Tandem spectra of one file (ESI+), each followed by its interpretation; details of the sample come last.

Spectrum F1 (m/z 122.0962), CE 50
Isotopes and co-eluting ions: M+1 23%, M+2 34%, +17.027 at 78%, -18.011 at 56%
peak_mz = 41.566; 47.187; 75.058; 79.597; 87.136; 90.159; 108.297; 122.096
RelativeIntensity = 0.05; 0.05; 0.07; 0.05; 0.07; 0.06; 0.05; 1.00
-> The ion is C8H12N+. A better scan would help confirm this. Eluted at 223 s.

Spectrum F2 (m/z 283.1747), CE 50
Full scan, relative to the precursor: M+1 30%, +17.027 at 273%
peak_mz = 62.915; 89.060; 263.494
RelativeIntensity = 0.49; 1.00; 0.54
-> The ion is C12H27O7+. A better scan would help confirm this. Some main peaks are unassigned, so the spectrum may be mixed. Eluted at 223 s.

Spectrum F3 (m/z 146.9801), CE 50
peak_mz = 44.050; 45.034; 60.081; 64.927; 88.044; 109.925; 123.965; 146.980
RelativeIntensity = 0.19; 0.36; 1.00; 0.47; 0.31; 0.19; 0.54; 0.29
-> Likely inorganic or metal-containing ion. A better scan would help confirm this. The spectrum may be mixed. Eluted at 223 s.

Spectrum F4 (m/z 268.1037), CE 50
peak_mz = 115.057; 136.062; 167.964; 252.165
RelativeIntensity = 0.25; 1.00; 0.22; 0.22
ann = -; C5H6N5+; -; -
-> Tentative composition C10H14N5O4+. Eluted at 223 s.
Possible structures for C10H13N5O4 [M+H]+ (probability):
- 2-(hydroxymethyl)-5-(2-imino-1H-purin-9-yl)oxolane-3,4-diol, N=c1nc2c(c[nH]1)ncn2C1OC(CO)C(O)C1O 0.15
- Adenosine, Nc1ncnc2c1ncn2C1OC(CO)C(O)C1O 0.04
- other 0.81

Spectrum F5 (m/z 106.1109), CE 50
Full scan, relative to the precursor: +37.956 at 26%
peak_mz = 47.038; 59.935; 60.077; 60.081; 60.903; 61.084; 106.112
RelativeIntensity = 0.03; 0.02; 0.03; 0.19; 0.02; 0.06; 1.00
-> Losses from the precursor: C3H9N to 47.038. Fragments with one fitting formula: 60.081 C3H10N+. Eluted at 223 s.

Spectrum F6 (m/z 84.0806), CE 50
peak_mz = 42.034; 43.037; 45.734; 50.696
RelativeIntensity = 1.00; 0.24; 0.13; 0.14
ann = C2H4N+; -; -; -
-> The ion is C5H10N+. May be an in-source fragment. Eluted at 223 s.

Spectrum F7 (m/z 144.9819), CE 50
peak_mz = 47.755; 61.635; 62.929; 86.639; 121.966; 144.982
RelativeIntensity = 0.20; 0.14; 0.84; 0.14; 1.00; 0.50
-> Likely inorganic or metal-containing ion. Eluted at 224 s.

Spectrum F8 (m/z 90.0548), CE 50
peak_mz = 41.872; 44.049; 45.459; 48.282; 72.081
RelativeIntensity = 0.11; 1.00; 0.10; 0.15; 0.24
ann = -; C2H6N+; -; -; -
-> [M+H]+ of C3H7NO2; best candidate, uncertain: Alanine, CC(N)C(=O)O. Eluted at 224 s.
Possible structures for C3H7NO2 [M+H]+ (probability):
- Alanine, CC(N)C(=O)O 0.51
- Sarcosine, CNCC(=O)O 0.13
- other 0.36

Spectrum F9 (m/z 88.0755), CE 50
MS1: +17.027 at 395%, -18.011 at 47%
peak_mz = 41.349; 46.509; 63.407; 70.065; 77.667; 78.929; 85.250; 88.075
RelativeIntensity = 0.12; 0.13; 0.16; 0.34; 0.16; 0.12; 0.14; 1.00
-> The ion is C4H10NO+. A better scan would help confirm this. Eluted at 224 s.

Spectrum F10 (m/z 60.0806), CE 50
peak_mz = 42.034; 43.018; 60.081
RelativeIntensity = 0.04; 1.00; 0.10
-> Tentative composition C3H10N+. May be an in-source fragment. The spectrum may be mixed. Eluted at 224 s.

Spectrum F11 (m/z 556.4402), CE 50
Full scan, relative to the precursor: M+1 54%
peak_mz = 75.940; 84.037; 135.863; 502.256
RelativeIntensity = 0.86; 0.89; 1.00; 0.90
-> Tentative composition C28H62NO9+. A better scan would help confirm this. Some main peaks are unassigned, so the spectrum may be mixed. Eluted at 224 s.

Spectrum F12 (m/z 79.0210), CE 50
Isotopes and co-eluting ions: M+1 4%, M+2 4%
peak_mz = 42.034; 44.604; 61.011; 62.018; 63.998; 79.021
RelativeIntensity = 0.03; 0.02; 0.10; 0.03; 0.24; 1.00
ann = -; -; C2H5S+; -; -; precursor
-> C2H6OS, seen as [M+H]+; assigned to Dimethyl sulfoxide, C[S+](C)[O-]. Eluted at 224 s.
Possible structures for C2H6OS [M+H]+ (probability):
- Dimethyl sulfoxide, C[S+](C)[O-] 0.90
- other 0.10

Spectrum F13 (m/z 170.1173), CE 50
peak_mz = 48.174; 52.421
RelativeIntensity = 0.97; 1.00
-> Tentative composition C9H16NO2+. A better scan would help confirm this. Some main peaks are unassigned, so the spectrum may be mixed. Eluted at 225 s.

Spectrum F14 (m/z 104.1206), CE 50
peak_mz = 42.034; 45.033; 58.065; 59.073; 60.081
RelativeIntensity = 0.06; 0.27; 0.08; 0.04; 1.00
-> Unknown. The spectrum may be mixed. Eluted at 225 s.

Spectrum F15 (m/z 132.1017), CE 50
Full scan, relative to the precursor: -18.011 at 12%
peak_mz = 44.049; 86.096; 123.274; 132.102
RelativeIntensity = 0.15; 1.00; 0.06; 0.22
ann = C2H6N+; C5H12N+; -; precursor
-> Likely formula C6H13NO2 ([M+H]+, ion C6H14NO2+). Class: Carboxylic acids and derivatives. Eluted at 225 s.
Possible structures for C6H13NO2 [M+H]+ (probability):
- Leucine, CC(C)CC(N)C(=O)O 0.38
- other 0.62

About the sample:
Organism: Homo sapiens (uninfected)
Mass spectrometer: Thermo Orbitrap Exploris 240
This injection: material: red blood cells; health: uninfected; time: 8 h; dose: 41 µM; chromatography: HILIC; Atlantis Premier BEH Z-HILIC (100 x 2.1mm, 1.7um)
Dataset: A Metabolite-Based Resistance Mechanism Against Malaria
